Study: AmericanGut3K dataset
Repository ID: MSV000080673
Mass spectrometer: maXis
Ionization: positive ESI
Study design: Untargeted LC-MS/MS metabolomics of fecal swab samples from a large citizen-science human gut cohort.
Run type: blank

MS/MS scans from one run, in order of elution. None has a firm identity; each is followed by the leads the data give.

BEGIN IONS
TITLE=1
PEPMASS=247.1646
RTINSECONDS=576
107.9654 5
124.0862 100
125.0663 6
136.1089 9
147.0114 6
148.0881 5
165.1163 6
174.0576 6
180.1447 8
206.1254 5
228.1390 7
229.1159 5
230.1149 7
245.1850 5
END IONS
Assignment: Composition C11H23N2O4+; not identified further. A better scan would help confirm this. Much of the strong signal is not assigned to this ion.

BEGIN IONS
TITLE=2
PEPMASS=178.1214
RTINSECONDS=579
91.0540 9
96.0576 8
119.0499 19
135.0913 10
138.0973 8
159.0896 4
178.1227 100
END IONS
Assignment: Tentative composition C11H16NO+. A better scan would help confirm this. Estimated probability 0.86.
Peaks: 91.0540 C7H7+; 119.0499 C8H7O+; 178.1227 precursor

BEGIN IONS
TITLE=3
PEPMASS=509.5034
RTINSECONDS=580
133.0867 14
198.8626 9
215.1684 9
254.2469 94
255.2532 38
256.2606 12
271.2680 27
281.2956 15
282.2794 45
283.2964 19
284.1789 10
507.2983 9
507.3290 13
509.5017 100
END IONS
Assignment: Tentative composition C32H65N2O2+. A better scan would help confirm this. Estimated probability 0.78.
Peaks: 254.2469 C16H32NO+; 281.2956 C18H37N2+; 282.2794 C18H36NO+; 509.5017 precursor
Ranked candidates for C32H64N2O2 [M+H]+: N-[2-(tetradecanoylamino)ethyl]hexadecanamide, CCCCCCCCCCCCCCCC(=O)NCCNC(=O)CCCCCCCCCCCCC (0.09); N-[4-(tetradecanoylamino)butyl]tetradecanamide, CCCCCCCCCCCCCC(=O)NCCCCNC(=O)CCCCCCCCCCCCC (0.03); not listed (0.88)

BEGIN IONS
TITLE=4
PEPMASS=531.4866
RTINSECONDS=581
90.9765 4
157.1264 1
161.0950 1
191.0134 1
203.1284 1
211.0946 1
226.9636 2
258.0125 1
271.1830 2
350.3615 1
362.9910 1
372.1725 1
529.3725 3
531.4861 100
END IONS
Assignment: Composition C32H64N2NaO2+; not identified further. This ion alone may not settle the call.

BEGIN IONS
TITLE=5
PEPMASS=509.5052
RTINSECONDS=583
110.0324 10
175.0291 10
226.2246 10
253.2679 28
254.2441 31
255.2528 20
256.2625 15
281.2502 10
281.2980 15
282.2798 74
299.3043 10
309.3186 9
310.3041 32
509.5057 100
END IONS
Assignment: Tentative composition C32H65N2O2+. A better scan would help confirm this.

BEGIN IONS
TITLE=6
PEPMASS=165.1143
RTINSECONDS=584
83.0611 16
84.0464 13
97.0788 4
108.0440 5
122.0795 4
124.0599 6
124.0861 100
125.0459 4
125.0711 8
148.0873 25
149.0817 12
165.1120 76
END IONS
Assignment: Tentative composition C8H13N4+. A better scan would help confirm this. Estimated probability 0.72.
Peaks: 83.0611 C4H7N2+; 124.0861 C6H10N3+; 148.0873 C8H10N3+; 149.0817 C7H9N4+; 165.1120 precursor

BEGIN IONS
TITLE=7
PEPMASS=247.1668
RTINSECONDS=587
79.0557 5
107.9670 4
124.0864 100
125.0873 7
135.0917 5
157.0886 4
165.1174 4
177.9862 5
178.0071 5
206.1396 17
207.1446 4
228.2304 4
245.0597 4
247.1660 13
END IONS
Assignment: Tentative composition C12H19N6+. A better scan would help confirm this. Estimated probability 0.90.
Peaks: 124.0864 C6H10N3+; 135.0917 C8H11N2+; 206.1396 C10H16N5+; 247.1660 precursor

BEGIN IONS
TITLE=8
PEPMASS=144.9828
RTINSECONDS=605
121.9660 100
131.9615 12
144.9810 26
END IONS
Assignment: Reads as inorganic or metal-containing ion. Estimated probability 0.80.

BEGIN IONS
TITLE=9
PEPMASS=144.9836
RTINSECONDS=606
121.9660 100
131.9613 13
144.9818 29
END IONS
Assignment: Tentative composition C5H2N2NaS+. A better scan would help confirm this. Much of the strong signal is not assigned to this ion.

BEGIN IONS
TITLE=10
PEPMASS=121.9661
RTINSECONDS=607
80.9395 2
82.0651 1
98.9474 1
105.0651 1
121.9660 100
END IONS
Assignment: Reads as inorganic or metal-containing ion. A better scan would help confirm this. Estimated probability 0.60.

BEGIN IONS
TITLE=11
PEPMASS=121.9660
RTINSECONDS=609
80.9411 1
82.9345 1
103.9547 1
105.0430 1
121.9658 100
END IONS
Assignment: Reads as inorganic or metal-containing ion. A better scan would help confirm this. Estimated probability 0.63.

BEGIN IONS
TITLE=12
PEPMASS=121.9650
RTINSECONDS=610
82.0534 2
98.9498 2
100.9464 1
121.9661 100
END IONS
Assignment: Reads as inorganic or metal-containing ion. A better scan would help confirm this. Estimated probability 0.51.

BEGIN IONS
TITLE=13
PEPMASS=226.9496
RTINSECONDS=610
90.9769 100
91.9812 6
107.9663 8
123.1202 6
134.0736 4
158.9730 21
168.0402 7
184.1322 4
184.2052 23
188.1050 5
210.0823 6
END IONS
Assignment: Reads as inorganic or metal-containing ion. A better scan would help confirm this. Estimated probability 0.75.

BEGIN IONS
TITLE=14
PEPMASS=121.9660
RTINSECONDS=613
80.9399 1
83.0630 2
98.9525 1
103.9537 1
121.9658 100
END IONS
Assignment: Reads as inorganic or metal-containing ion. A better scan would help confirm this. Estimated probability 0.65.

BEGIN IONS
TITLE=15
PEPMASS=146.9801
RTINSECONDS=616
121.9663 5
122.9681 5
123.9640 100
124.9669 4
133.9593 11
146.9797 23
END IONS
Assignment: Reads as inorganic or metal-containing ion. Estimated probability 0.80.

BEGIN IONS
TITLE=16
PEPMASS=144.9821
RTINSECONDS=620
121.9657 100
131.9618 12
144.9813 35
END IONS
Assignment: Reads as inorganic or metal-containing ion. Estimated probability 0.80.

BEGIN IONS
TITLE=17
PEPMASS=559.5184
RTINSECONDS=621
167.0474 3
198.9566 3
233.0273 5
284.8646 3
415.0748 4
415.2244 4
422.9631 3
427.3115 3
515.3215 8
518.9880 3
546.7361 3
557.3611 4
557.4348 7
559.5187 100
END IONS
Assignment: Tentative composition C34H68N2NaO2+. This ion alone may not settle the call.

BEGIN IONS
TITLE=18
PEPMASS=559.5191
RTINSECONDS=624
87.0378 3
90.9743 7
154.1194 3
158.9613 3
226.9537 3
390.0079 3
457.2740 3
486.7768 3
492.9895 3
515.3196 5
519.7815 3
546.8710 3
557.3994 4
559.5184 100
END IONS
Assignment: Tentative composition C34H68N2NaO2+. This ion alone may not settle the call.

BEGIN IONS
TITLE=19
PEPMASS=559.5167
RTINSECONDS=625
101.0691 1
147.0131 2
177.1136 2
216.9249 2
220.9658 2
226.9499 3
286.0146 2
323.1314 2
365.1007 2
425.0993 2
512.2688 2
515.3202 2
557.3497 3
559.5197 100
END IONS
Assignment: Tentative composition C34H68N2NaO2+. This ion alone may not settle the call.

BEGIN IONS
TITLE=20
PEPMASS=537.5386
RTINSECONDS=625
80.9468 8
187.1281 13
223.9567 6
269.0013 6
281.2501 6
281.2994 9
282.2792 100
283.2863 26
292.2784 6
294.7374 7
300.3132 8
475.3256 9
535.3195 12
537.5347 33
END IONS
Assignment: [M+H]+ of C34H68N2O2; a weak lead is N-[2-(hexadecanoylamino)ethyl]hexadecanamide, CCCCCCCCCCCCCCCC(=O)NCCNC(=O)CCCCCCCCCCCCCCC or something close to it. A better scan would help confirm this. Estimated probability 0.51.
Peaks: 282.2792 C18H36NO+; 537.5347 precursor
Ranked candidates for C34H68N2O2 [M+H]+: N-[2-(hexadecanoylamino)ethyl]hexadecanamide, CCCCCCCCCCCCCCCC(=O)NCCNC(=O)CCCCCCCCCCCCCCC (0.51); not listed (0.49)

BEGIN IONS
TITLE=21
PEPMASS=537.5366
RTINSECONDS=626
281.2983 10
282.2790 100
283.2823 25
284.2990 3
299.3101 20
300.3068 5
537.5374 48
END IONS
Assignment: Ion C34H69N2O2+, likely [M+H]+ of C34H68N2O2; structure open. A better scan would help confirm this. Estimated probability 0.92.
Peaks: 282.2790 C18H36NO+; 537.5374 precursor
Ranked candidates for C34H68N2O2 [M+H]+: N-[2-(hexadecanoylamino)ethyl]hexadecanamide, CCCCCCCCCCCCCCCC(=O)NCCNC(=O)CCCCCCCCCCCCCCC (0.45); not listed (0.55)

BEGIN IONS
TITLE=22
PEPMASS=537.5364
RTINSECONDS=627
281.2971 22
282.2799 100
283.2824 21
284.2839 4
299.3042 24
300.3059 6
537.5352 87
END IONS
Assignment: Ion C34H69N2O2+, likely [M+H]+ of C34H68N2O2; structure open. A better scan would help confirm this. Estimated probability 0.92.
Peaks: 282.2799 C18H36NO+; 299.3042 C18H39N2O+; 537.5352 precursor
Ranked candidates for C34H68N2O2 [M+H]+: N-[2-(hexadecanoylamino)ethyl]hexadecanamide, CCCCCCCCCCCCCCCC(=O)NCCNC(=O)CCCCCCCCCCCCCCC (0.45); not listed (0.55)

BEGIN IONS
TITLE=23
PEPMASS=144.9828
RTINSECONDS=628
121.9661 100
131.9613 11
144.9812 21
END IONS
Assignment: Reads as inorganic or metal-containing ion. Estimated probability 0.80.
